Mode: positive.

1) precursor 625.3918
{"mz": [155.0684, 171.0631, 185.0780, 199.0939, 243.1212, 271.1543, 287.1461, 375.1997], "abundance": [40, 46, 35, 100, 58, 43, 76, 63], "label": ["C6H12NaO3+", "C6H12NaO4+", "C7H14NaO4+", "C8H16NaO4+", "", "C14H23O5+", "C12H24NaO6+", "C16H32NaO8+"]}
Interpretation: Ion formula probably C32H58NaO10+. Retention 18.7 min.
Candidates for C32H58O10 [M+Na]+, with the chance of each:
  Igepal CA, CC(C)(C)CC(C)(C)c1ccc(OCCOCCOCCOCCOCCOCCOCCOCCOCCO)cc1 (0.30)
  CC(C)CCCCCc1ccc(OCCOCCOCCOCCOCCOCCOCCOCCOCCO)cc1 (0.06)
  CCCCCCCCc1ccc(OCCOCCOCCOCCOCCOCCOCCOCCOCCO)cc1 (0.06)
  none of these (0.58)

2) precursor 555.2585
{"mz": [69.0697, 149.0233, 150.0267, 167.0338, 199.0753, 217.0858, 218.0893, 235.0964, 253.1070, 254.1102, 383.1123, 401.1230], "abundance": [16, 100, 7, 7, 12, 54, 6, 13, 33, 4, 10, 12], "label": ["C5H9+", "C8H5O3+", "", "C8H7O4+", "C13H11O2+", "C13H13O3+", "", "C13H15O4+", "C13H17O5+", "", "C21H19O7+", "C21H21O8+"]}
Interpretation: Ion formula probably C31H39O9+. Another ion of the same compound would help confirm this. Retention 18.8 min.

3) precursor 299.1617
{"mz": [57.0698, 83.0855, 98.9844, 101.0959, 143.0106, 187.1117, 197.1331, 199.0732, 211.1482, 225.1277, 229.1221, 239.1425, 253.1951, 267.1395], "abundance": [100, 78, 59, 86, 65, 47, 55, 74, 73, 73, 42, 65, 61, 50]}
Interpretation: Ion formula probably C12H28O6P+. This scan alone may not settle the call. Retention 18.9 min.

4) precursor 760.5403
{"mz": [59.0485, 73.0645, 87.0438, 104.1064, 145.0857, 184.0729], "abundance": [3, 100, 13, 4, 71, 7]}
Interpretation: Small ions: 145.0857 C7H13O3+, 87.0438 C4H7O2+, 73.0645 C4H9O+. Retention 19.0 min.

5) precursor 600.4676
{"mz": [59.0491, 85.1016, 87.0445, 89.0596, 107.0709, 117.0547, 133.0860, 177.1121], "abundance": [5, 6, 6, 100, 9, 22, 71, 10], "label": ["C3H7O+", "C6H13+", "C4H7O2+", "C4H9O2+", "C4H11O3+", "C5H9O3+", "C6H13O3+", "C8H17O4+"]}
Interpretation: [M+NH4]+ of C30H62O10; probably Polidocanol, CCCCCCCCCCCCOCCOCCOCCOCCOCCOCCOCCOCCOCCO or a near isomer. Class: Organooxygen compounds. Retention 19.1 min.
Candidates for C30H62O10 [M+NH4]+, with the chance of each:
  Polidocanol, CCCCCCCCCCCCOCCOCCOCCOCCOCCOCCOCCOCCOCCO (0.84)
  none of these (0.16)

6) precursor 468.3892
{"mz": [57.0693, 71.0854, 85.1010, 87.0438, 89.0596, 107.0702, 117.0546, 130.0859, 133.0860, 151.0968, 177.1124, 195.1224, 239.1504, 283.1759], "abundance": [3, 7, 9, 3, 100, 10, 26, 3, 82, 4, 12, 4, 4, 10], "label": ["", "C5H11+", "C6H13+", "", "", "C4H11O3+", "C5H9O3+", "", "", "C6H15O4+", "", "C8H19O5+", "", "C12H27O7+"]}
Interpretation: Ion C24H54NO7+, likely [M+NH4]+ of C24H50O7; structure open. Class: Organooxygen compounds. Retention 19.1 min.
Candidates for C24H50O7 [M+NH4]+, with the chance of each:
  Hexaethylene glycol monododecyl ether, CCCCCCCCCCCCOCCOCCOCCOCCOCCOCCO (0.38)
  CCCCCCCCCCC(C)OCCOCCOCCOCCOCCOCCO (in silico) (0.05)
  none of these (0.57)

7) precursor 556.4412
{"mz": [57.0698, 59.0489, 71.0854, 85.1013, 87.0444, 89.0595, 107.0700, 115.1121, 117.0545, 117.0906, 130.0865, 133.0858, 173.1532, 177.1118], "abundance": [6, 36, 4, 5, 5, 100, 9, 5, 12, 7, 5, 72, 7, 11], "label": ["C4H9+", "C3H7O+", "", "C6H13+", "C4H7O2+", "C4H9O2+", "C4H11O3+", "C7H15O+", "C5H9O3+", "C6H13O2+", "", "C6H13O3+", "C10H21O2+", "C8H17O4+"]}
Interpretation: Tentatively Octaethylene glycol monododecyl ether, CCCCCCCCCCCCOCCOCCOCCOCCOCCOCCOCCOCCO or a related isomer (C28H58O9, [M+NH4]+). Class: Organooxygen compounds. Retention 19.2 min.
Candidates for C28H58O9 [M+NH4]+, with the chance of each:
  Octaethylene glycol monododecyl ether, CCCCCCCCCCCCOCCOCCOCCOCCOCCOCCOCCOCCO (0.67)
  none of these (0.33)

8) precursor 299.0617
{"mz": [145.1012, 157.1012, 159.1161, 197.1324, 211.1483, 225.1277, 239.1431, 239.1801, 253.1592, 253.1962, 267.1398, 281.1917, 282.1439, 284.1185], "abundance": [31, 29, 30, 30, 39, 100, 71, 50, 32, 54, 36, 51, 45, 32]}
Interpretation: Not annotated. Retention 19.2 min.

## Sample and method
Source given for the study: environmental samples
Acquired on: Q Exactive
Preparation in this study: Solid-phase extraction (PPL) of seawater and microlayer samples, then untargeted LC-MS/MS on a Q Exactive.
Extract: solid-phase extraction (PPL)
Setting: seaspray mesocosm
Material: total organic matter
Dataset: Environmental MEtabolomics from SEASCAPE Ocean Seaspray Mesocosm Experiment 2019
